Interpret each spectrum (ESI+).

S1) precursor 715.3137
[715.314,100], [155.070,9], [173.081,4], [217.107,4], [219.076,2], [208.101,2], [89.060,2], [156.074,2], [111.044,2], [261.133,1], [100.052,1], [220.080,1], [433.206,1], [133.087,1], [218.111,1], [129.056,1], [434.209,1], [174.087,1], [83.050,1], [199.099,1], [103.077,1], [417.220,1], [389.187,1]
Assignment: Ion C32H52NaO16+, likely [M+Na]+ of C32H52O16; structure open. Another ion of the same compound would help confirm this. Confidence 0.89. RT = 5.0 min.
Assigned peaks: 83.050: C5H7O+ | 89.060: C4H9O2+ | 103.077: C5H11O2+ | 111.044: C6H7O2+ | 129.056: C6H9O3+ | 199.099: C10H15O4+ | 715.314: precursor

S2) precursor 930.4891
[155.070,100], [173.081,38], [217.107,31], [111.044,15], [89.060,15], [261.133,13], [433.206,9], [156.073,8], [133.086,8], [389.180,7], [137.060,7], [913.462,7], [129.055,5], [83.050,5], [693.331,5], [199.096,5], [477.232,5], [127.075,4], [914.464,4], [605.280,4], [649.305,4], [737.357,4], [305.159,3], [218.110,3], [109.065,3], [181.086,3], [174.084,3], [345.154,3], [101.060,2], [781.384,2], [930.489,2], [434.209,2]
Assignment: Tentative composition C42H76NO21+. Confidence 0.58. RT = 5.0 min.
Assigned peaks: 83.050: C5H7O+ | 89.060: C4H9O2+ | 111.044: C6H7O2+ | 127.075: C7H11O2+ | 129.055: C6H9O3+ | 137.060: C8H9O2+ | 173.081: C8H13O4+ | 199.096: C10H15O4+ | 217.107: C10H17O5+ | 261.133: C12H21O6+ | 605.280: C28H45O14+ | 649.305: C30H49O15+ | 693.331: C32H53O16+ | 913.462: C42H73O21+ (NH3 lost) | 914.464: C41H72NO21+ (CH4 lost) | 930.489: precursor

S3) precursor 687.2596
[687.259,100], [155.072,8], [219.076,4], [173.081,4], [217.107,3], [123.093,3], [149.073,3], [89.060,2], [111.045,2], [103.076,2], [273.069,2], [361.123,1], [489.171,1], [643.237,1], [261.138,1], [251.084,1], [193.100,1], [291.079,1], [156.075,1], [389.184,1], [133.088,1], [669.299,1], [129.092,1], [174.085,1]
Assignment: Ion C30H48KO15+, likely [M+K]+ of C30H48O15; structure open. Another ion of the same compound would help confirm this. Confidence 0.84. RT = 5.1 min.
Assigned peaks: 89.060: C4H9O2+ | 103.076: C5H11O2+ | 111.045: C6H7O2+ | 129.092: C7H13O2+ | 149.073: C8H14K+ | 173.081: C8H13O4+ | 217.107: C10H17O5+ | 389.184: C18H29O9+ | 489.171: C20H34KO11+ (C10H14O4 lost) | 643.237: C28H44KO14+ (C2H4O lost) | 687.259: precursor

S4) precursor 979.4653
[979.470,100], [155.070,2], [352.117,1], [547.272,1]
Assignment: Tentative composition C44H76NaO22+. Another ion of the same compound would help confirm this. Confidence 0.79. RT = 5.0 min

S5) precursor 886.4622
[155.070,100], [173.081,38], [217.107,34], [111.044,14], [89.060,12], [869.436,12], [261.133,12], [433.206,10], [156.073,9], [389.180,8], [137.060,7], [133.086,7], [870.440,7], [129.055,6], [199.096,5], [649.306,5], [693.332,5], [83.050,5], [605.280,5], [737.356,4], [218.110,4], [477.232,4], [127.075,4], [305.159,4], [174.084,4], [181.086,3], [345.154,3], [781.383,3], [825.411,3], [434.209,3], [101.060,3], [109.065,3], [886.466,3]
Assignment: Tentative composition C40H72NO20+. Confidence 0.84. RT = 5.0 min.
Assigned peaks: 83.050: C5H7O+ | 89.060: C4H9O2+ | 111.044: C6H7O2+ | 129.055: C6H9O3+ | 137.060: C8H9O2+ | 173.081: C8H13O4+ | 199.096: C10H15O4+ | 217.107: C10H17O5+ | 261.133: C12H21O6+ | 605.280: C28H45O14+ | 649.306: C30H49O15+ | 693.332: C32H53O16+ (C8H19NO4 lost) | 737.356: C34H57O17+ (C6H15NO3 lost) | 869.436: C40H69O20+ (NH3 lost) | 870.440: C39H68NO20+ (CH4 lost) | 886.466: precursor

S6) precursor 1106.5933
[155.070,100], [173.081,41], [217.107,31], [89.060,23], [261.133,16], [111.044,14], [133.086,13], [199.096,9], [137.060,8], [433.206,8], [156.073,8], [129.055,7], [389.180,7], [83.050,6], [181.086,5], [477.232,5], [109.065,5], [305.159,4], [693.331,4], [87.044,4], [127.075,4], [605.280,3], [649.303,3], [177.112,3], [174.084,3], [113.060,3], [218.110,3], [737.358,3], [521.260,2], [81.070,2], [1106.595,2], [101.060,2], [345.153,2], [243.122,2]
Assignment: Ion C50H92NO25+, likely [M+NH4]+ of C50H88O25; structure open. Confidence 0.77. RT = 5.0 min.
Assigned peaks: 83.050: C5H7O+ | 89.060: C4H9O2+ | 109.065: C7H9O+ | 111.044: C6H7O2+ | 129.055: C6H9O3+ | 137.060: C8H9O2+ | 173.081: C8H13O4+ | 181.086: C10H13O3+ | 199.096: C10H15O4+ | 217.107: C10H17O5+ | 261.133: C12H21O6+ | 305.159: C14H25O7+ | 693.331: C32H53O16+ | 1106.595: precursor

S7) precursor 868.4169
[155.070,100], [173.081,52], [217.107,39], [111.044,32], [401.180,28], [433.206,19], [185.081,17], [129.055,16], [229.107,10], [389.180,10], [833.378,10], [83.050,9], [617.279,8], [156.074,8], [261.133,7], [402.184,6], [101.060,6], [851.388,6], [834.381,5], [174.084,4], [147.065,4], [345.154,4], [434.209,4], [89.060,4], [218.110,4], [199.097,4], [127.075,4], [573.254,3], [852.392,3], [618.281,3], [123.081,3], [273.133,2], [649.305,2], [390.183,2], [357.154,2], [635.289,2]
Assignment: Tentative composition C39H66NO20+. Confidence 0.85. RT = 5.1 min.
Assigned peaks: 83.050: C5H7O+ | 89.060: C4H9O2+ | 101.060: C5H9O2+ | 111.044: C6H7O2+ | 129.055: C6H9O3+ | 147.065: C6H11O4+ | 173.081: C8H13O4+ | 185.081: C9H13O4+ | 199.097: C10H15O4+ | 217.107: C10H17O5+ | 229.107: C11H17O5+ | 261.133: C12H21O6+ | 345.154: C16H25O8+ | 617.279: C29H45O14+ | 833.378: C39H61O19+ (H2O + NH3 lost) | 834.381: C38H60NO19+ (CH6O lost) | 851.388: C39H63O20+ (NH3 lost)

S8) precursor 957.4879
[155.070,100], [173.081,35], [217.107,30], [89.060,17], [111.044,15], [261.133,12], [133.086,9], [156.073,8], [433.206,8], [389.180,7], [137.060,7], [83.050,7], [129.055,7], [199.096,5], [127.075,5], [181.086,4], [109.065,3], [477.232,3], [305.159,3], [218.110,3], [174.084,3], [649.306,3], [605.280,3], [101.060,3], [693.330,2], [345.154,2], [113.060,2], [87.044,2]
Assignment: Tentative composition C44H77O22+. Another ion of the same compound would help confirm this. Confidence 0.77. RT = 5.0 min.
Assigned peaks: 83.050: C5H7O+ | 89.060: C4H9O2+ | 111.044: C6H7O2+ | 127.075: C7H11O2+ | 129.055: C6H9O3+ | 137.060: C8H9O2+ | 173.081: C8H13O4+ | 181.086: C10H13O3+ | 199.096: C10H15O4+ | 217.107: C10H17O5+ | 261.133: C12H21O6+

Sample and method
Organism: Homo sapiens
Mass spectrometer: Q Exactive
Study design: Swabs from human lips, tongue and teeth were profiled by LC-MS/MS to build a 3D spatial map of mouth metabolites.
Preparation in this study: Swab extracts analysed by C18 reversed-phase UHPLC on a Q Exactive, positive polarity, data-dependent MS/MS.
Material: mouth swab
Method: C18 RP-UHPLC, Q Exactive, positive mode
Project: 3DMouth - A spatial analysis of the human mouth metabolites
